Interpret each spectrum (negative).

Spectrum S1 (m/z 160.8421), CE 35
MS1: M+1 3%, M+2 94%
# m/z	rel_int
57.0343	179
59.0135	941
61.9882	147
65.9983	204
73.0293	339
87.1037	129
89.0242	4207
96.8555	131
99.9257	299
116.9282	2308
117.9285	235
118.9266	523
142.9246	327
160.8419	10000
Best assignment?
No formula scored well. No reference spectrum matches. Retention time: 6.0 min.

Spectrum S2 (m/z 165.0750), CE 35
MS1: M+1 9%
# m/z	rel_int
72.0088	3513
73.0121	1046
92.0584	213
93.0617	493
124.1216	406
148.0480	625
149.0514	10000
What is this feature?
The ion is C9H10NO2-. What was isolated is the M+1 isotope of that ion. Retention time: 5.9 min.

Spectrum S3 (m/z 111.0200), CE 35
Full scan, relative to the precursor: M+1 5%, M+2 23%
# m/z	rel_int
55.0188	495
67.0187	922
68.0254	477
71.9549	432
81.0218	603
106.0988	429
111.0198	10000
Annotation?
C4H3N2O2-; most likely C4H4N2O2 as [M-H]-. No structure assigned. Retention time: 6.0 min.

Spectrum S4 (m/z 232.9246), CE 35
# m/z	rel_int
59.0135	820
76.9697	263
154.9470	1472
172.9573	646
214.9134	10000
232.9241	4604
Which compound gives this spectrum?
Likely inorganic or metal-containing ion. Retention time: 5.9 min.

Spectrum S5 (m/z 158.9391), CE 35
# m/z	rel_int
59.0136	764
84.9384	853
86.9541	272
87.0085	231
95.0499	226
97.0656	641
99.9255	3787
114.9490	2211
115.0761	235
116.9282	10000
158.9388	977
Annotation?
Likely inorganic or metal-containing ion. Retention time: 5.9 min.

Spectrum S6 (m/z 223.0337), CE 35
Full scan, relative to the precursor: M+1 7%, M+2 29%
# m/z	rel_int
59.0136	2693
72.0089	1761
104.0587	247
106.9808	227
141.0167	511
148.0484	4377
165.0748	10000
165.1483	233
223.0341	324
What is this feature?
The ion is C7H6F3N2O3-. This ion alone may not settle the call. Much of the strong signal is not assigned to this ion. Retention time: 6.0 min.

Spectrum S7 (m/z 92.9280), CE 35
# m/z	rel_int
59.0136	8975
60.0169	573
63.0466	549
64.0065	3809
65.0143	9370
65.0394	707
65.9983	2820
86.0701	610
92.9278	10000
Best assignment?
No formula scored well. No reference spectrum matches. Retention time: 6.0 min.

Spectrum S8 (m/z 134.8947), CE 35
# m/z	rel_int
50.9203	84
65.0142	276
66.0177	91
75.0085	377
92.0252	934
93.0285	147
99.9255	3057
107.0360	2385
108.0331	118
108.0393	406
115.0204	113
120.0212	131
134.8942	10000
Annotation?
No formula scored well. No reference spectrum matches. Retention time: 5.9 min.

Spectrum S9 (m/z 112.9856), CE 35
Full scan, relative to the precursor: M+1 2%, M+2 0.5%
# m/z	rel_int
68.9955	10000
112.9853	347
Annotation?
[M-H]- of C2HF3O2, probably Trifluoroacetic acid, O=C(O)C(F)(F)F. Likely class: Carboxylic acids and derivatives. This scan alone may not settle the call. Retention time: 6.0 min.
Ranked candidates for C2HF3O2 [M-H]-: Trifluoroacetic acid, O=C(O)C(F)(F)F (77%) | not listed (23%)
Fragment ions: m/z 112.9853 precursor | m/z 68.9955 CF3- (CO2 lost)

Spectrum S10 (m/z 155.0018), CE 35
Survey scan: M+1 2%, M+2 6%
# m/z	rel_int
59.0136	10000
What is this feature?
Best ion formula, uncertain: C3H7O5S-. The call may need more than this one scan. Retention time: 6.0 min.
Ranked candidates for C3H8O5S [M-H]-: LLQ, O=S(=O)(O)CC(O)CO (45%) | 2,2-dihydroxypropane-1-sulfonic acid, CC(O)(O)CS(=O)(=O)O (3%) | not listed (52%)
Fragment ions: m/z 59.0136 C2H3O2- (CH4O3S lost)

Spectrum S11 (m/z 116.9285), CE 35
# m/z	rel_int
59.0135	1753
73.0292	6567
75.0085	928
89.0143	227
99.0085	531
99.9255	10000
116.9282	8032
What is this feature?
No formula scored well. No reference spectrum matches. The spectrum may be mixed. Retention time: 5.9 min.

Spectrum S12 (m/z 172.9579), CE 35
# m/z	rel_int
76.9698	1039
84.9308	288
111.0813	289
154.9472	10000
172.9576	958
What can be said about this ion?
Likely inorganic or metal-containing ion. The spectrum may be mixed. Retention time: 5.9 min.

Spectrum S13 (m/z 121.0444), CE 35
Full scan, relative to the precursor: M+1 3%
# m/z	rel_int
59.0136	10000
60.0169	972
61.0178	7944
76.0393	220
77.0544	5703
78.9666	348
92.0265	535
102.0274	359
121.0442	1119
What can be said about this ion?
Precursor loses CO2 to 77.0544. No formula scored well. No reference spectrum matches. Retention time: 6.0 min.

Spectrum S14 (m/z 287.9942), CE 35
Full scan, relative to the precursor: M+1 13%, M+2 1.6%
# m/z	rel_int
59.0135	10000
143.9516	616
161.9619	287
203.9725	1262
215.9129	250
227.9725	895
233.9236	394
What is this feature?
Ranked ion formulas (unconfirmed): C8H8N3O5P2-, score 0.69. Top candidate: [M-H]- of C8H9N3O5P2. Assuming C8H8N3O5P2-: fragment formulas: 227.9725 C6H4N3O3P2-, 203.9725 C4H4N3O3P2-, 59.0135 C2H3O2-. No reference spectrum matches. Retention time: 6.0 min.

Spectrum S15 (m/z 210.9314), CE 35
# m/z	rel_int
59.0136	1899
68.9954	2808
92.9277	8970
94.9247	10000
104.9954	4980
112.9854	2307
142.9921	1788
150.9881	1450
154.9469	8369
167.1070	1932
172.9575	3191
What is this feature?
Likely inorganic or metal-containing ion. Retention time: 6.0 min.

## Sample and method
Source: Homo sapiens
MS platform: Thermo Orbitrap Fusion Lumos Tribrid
Method: HILIC negative mode
Material: pre-infusion CD19 CAR-T cells
Clinical group: leukemia
Sample: sample source: CAR-T cells; outcome: Long term responders
Data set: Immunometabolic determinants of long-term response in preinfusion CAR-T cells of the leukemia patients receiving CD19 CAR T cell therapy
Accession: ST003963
